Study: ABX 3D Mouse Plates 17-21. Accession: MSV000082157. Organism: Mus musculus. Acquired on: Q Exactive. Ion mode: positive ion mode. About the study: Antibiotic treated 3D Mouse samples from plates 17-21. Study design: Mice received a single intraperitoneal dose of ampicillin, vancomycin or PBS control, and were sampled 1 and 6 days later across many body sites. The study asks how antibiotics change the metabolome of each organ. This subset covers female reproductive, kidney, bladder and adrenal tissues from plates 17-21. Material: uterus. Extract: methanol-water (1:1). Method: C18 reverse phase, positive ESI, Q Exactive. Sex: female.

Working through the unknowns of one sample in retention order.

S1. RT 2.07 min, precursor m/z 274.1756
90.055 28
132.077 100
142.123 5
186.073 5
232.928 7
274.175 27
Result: Tentative formulas, best first: C12H24N3O4+ (score 0.60, explains 78%). The first would be C12H23N3O4 as [M+H]+. Under C12H24N3O4+: main product ions: 142.123 C8H16NO+, 132.077 C4H10N3O2+, 90.055 C3H8NO2+.

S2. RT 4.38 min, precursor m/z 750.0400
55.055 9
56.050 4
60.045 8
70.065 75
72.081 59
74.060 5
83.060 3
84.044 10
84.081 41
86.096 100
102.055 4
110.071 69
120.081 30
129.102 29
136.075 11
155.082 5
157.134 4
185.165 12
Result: Fragments with one fitting formula: 136.075 C8H10NO+, 129.102 C6H13N2O+, 120.081 C8H10N+, 110.071 C5H8N3+, 86.096 C5H12N+, 84.081 C5H10N+, 84.044 C4H6NO+, 72.081 C4H10N+, 70.065 C4H8N+, 60.045 C2H6NO+, 55.055 C4H7+.

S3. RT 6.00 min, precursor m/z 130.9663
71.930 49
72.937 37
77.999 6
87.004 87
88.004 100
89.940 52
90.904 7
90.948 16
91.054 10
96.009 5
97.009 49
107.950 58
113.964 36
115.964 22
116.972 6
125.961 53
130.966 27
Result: Likely iron adduct ion: FeC2H5NO2+.

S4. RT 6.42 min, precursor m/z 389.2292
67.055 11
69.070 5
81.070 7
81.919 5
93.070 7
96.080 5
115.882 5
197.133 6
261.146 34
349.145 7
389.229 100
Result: Ion formula probably C21H34NaO5+.
Peaks:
- 389.229: precursor
- 261.146: C14H22NaO3+
- 197.133: C15H17+
- 93.070: C7H9+
- 81.070: C6H9+
- 69.070: C5H9+
- 67.055: C5H7+

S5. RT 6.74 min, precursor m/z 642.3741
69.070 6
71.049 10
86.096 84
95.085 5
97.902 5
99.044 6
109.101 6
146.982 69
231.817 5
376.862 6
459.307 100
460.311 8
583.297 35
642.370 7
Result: Ion formula probably C31H58NNaO9P+.
Peaks:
- 642.370: precursor
- 146.982: C2H5NaO4P+
- 109.101: C8H13+
- 99.044: C5H7O2+
- 95.085: C7H11+
- 86.096: C5H12N+
- 71.049: C4H7O+
- 69.070: C5H9+

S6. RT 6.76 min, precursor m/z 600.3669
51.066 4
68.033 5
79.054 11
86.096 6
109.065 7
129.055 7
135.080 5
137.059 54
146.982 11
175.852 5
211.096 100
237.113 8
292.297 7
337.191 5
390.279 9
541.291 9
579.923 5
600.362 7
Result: Fragments with one fitting formula: 135.080 C9H11O+, 129.055 C6H9O3+, 109.065 C7H9O+, 86.096 C5H12N+, 79.054 C6H7+.

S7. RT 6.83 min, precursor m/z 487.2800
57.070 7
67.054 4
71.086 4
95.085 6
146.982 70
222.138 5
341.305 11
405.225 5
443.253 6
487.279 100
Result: Ion C23H45NaO7P+, likely [M+Na]+ of C23H45O7P; structure open. Class: Glycerophospholipids.
Peaks:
- 487.279: precursor
- 443.253: C21H41NaO6P+ (loss of C2H4O)
- 341.305: C21H41O3+
- 146.982: C2H5NaO4P+
- 95.085: C7H11+
- 71.086: C5H11+
- 67.054: C5H7+
- 57.070: C4H9+
Structure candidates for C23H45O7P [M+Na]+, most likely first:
- CCCCCCCCCCCCCCCCCC(=O)OCC(O)COP1(=O)OCCO1 (in silico) 19%
- not listed 81%

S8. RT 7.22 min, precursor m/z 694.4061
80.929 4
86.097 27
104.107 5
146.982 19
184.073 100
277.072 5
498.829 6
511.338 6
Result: Ion formula probably C35H62NNaO9P+.
Peaks:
- 146.982: C2H5NaO4P+
- 104.107: C5H14NO+
- 86.097: C5H12N+

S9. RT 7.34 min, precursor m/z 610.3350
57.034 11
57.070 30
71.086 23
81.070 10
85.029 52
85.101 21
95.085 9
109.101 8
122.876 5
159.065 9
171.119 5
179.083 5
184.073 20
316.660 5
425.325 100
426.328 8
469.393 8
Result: A weak lead: PS 22:1;O, C28H52NO11P, [M+H]+.
Peaks:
- 425.325: C25H45O5+
- 184.073: C5H15NO4P+
- 179.083: C7H16O3P+
- 159.065: C7H11O4+
- 109.101: C8H13+
- 95.085: C7H11+
- 85.101: C6H13+
- 85.029: C4H5O2+
- 81.070: C6H9+
- 71.086: C5H11+
- 57.070: C4H9+
- 57.034: C3H5O+

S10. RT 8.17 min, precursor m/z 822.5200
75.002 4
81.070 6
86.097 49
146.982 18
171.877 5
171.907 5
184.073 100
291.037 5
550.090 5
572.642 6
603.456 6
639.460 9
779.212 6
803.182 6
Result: Fragments with one fitting formula: 86.097 C5H12N+, 81.070 C6H9+.

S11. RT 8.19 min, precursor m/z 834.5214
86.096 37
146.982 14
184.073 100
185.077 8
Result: Ion formula probably C44H78NNaO10P+. Another ion of the same compound would help confirm this.
Peaks:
- 146.982: C2H5NaO4P+
- 86.096: C5H12N+

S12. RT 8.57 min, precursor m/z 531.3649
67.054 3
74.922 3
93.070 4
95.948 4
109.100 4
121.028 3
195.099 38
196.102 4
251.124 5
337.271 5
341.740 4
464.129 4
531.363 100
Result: Ion formula probably C30H52NaO6+.
Peaks:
- 531.363: precursor
- 337.271: C19H38NaO3+
- 195.099: C9H16NaO3+
- 121.028: C7H5O2+
- 109.100: C8H13+
- 93.070: C7H9+
- 67.054: C5H7+

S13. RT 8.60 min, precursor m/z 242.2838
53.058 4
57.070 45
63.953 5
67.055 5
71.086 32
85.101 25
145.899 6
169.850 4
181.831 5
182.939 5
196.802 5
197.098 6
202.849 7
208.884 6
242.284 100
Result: The ion is C16H36N+. Class: Organonitrogen compounds. A better scan would help confirm this.
Peaks:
- 242.284: precursor
- 85.101: C6H13+
- 71.086: C5H11+
- 57.070: C4H9+

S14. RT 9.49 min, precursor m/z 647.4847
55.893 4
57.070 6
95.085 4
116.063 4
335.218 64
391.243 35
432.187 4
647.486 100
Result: Ion formula probably C37H68NaO7+.
Peaks:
- 647.486: precursor
- 335.218: C18H32NaO4+
- 95.085: C7H11+
- 57.070: C4H9+
